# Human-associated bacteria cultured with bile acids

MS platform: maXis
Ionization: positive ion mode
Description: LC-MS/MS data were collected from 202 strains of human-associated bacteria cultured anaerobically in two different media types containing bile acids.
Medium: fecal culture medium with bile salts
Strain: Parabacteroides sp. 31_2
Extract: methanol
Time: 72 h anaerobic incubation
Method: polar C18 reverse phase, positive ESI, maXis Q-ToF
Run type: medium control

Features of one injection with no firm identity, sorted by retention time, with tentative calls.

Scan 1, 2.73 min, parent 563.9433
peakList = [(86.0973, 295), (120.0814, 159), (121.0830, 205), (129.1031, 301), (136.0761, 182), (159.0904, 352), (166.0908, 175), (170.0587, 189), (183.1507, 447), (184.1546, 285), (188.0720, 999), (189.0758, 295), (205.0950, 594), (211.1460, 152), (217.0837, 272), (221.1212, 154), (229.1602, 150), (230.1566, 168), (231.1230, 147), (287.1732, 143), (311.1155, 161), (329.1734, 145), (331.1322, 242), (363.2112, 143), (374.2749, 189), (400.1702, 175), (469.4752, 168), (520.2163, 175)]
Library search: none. No confident formula. Small ions: 136.0761 C8H10NO+, 129.1031 C6H13N2O+, 120.0814 C8H10N+, 86.0973 C5H12N+.

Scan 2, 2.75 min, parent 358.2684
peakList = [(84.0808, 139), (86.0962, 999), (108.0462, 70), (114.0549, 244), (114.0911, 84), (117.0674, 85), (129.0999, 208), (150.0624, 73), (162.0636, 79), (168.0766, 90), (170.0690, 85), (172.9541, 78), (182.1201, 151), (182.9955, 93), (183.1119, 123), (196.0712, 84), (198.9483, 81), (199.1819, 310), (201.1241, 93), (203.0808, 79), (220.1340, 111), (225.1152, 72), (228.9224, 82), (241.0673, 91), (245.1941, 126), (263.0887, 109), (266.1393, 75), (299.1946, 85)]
Composition C18H36N3O4+; not identified further. A better scan would help confirm this.
Peaks: 84.0808: C5H10N+; 86.0962: C5H12N+; 114.0549: C5H8NO2+; 114.0911: C6H12NO+; 168.0766: C7H10N3O2+ (loss of C11H26O2); 183.1119: C9H15N2O2+ (loss of C9H21NO2); 201.1241: C9H17N2O3+ (loss of C9H19NO)
Chance of each structure for C18H35N3O4 [M+H]+: Leu-leu-leu, CC(C)CC(N)C(=O)NC(CC(C)C)C(=O)NC(CC(C)C)C(=O)O 0.29; Ile-Ile-Ile, CCC(C)C(N)C(=O)NC(C(=O)NC(C(=O)O)C(C)CC)C(C)CC 0.09; Leu-Ile-Ile, CCC(C)C(NC(=O)C(NC(=O)C(N)CC(C)C)C(C)CC)C(=O)O 0.05; Leu-Leu-Ile, CCC(C)C(NC(=O)C(CC(C)C)NC(=O)C(N)CC(C)C)C(=O)O 0.04; Ile-Ile-Leu, CCC(C)C(N)C(=O)NC(C(=O)NC(CC(C)C)C(=O)O)C(C)CC 0.03; something else 0.50

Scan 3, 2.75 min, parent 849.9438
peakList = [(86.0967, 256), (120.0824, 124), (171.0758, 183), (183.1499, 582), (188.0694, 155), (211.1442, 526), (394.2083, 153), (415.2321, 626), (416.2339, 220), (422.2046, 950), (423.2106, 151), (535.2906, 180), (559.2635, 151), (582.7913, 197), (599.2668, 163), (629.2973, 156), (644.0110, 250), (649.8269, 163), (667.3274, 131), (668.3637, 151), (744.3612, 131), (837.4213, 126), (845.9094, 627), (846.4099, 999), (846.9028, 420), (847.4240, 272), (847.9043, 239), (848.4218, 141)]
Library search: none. No confident formula. Small ions: 171.0758 C7H11N2O3+, 86.0967 C5H12N+.

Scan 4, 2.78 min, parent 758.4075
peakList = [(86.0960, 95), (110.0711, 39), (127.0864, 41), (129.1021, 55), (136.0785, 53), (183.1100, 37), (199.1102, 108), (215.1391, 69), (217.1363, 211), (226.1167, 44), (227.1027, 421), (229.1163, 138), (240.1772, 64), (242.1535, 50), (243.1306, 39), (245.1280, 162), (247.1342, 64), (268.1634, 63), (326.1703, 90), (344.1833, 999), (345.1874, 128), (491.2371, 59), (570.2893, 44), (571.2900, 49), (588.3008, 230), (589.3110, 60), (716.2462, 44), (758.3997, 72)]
Likely formula C37H55N7O10 ([M+H]+, ion C37H56N7O10+).
Peaks: 86.0960: C5H12N+; 127.0864: C6H11N2O+; 129.1021: C6H13N2O+; 199.1102: C12H13N3+•; 215.1391: C10H19N2O3+; 229.1163: C8H15N5O3+•; 242.1535: C16H20NO+; 245.1280: C14H17N2O2+; 247.1342: C15H19O3+; 326.1703: C15H24N3O5+; 589.3110: C31H45N2O9+ (loss of C6H11N5O); 758.3997: C37H56N7O10+ (precursor)
Chance of each structure for C37H55N7O10 [M+H]+: CC(NC(=O)C(N)C(C)C)C(=O)N1CCCC1C(=O)NC(Cc1ccccc1)C(=O)N1CCCC1C(=O)NC(CCC(=O)O)C(=O)NC(C(=O)O)C(C)C (in silico) 0.15; something else 0.85

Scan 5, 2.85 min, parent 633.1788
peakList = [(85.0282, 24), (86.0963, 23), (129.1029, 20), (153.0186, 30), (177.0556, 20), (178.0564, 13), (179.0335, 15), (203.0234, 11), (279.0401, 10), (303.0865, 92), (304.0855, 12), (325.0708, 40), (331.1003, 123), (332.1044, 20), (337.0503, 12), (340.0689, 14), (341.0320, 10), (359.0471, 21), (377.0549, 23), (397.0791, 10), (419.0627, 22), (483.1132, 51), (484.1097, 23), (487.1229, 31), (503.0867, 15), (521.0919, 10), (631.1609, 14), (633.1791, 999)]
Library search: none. No confident formula. Neutral losses: C6H10O4 to 487.1229. Small ions: 129.1029 C6H13N2O+, 86.0963 C5H12N+, 85.0282 C4H5O2+.

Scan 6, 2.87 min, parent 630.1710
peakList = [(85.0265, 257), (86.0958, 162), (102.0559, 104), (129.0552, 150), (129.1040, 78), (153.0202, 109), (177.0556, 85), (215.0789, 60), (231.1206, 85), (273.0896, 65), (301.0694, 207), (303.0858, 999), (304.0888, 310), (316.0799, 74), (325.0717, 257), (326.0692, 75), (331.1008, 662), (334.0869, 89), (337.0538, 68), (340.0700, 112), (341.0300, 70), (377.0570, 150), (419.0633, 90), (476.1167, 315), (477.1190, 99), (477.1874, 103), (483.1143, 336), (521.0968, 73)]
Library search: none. No confident formula. Small ions: 129.0552 C6H9O3+, 102.0559 C4H8NO2+, 86.0958 C5H12N+.

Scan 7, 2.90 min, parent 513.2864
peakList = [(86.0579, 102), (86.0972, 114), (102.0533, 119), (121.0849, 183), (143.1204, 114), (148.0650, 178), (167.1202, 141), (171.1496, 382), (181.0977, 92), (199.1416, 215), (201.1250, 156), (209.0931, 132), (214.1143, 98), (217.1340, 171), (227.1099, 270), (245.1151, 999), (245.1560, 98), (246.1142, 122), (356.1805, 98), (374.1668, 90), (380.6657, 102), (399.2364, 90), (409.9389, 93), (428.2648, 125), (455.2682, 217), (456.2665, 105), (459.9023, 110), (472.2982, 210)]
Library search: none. No confident formula. Small ions: 171.1496 C9H19N2O+, 86.0972 C5H12N+.

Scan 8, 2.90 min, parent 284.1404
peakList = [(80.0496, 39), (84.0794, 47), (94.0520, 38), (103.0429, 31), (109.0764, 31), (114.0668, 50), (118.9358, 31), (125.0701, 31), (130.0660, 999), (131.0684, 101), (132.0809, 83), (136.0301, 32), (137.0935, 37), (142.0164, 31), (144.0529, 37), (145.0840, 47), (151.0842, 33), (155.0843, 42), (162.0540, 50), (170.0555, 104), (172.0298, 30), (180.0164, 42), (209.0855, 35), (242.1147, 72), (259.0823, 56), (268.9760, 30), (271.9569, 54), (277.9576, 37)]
[M+H]+ of C16H17N3O2; a weak lead is cyclo(L-Trp-L-Pro), O=C1NC(Cc2c[nH]c3ccccc23)C(=O)N2CCCC12 or something close to it. Class: Indoles and derivatives.
Peaks: 114.0668: C4H8N3O+ (loss of C12H10O); 130.0660: C9H8N+ (loss of C7H10N2O2); 132.0809: C9H10N+ (loss of C7H8N2O2); 162.0540: C9H8NO2+ (loss of C7H10N2)
Chance of each structure for C16H17N3O2 [M+H]+: cyclo(L-Trp-L-Pro), O=C1NC(Cc2c[nH]c3ccccc23)C(=O)N2CCCC12 0.56; CC=C1NC(=O)C(Cc2c[nH]c3ccccc23)N(C)C1=O 0.03; something else 0.41
